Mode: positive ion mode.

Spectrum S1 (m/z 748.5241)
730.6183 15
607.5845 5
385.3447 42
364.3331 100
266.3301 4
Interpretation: A weak lead: PE 38:5, C43H76NO8P, [M+H-H2O]+. Confidence 0.51. RT = 19.4 min.
Peaks: 385.3447 C27H45O+

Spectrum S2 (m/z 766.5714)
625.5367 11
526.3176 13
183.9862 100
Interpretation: Best ion formula, uncertain: C44H81NO7P+. This scan alone may not settle the call. RT = 19.5 min

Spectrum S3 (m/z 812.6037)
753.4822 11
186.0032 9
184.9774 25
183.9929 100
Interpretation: Best ion formula, uncertain: C46H85NO8P+. The selected precursor is its M+2 isotope peak. RT = 19.6 min

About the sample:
Acquired on: LTQ Velos ETD
Study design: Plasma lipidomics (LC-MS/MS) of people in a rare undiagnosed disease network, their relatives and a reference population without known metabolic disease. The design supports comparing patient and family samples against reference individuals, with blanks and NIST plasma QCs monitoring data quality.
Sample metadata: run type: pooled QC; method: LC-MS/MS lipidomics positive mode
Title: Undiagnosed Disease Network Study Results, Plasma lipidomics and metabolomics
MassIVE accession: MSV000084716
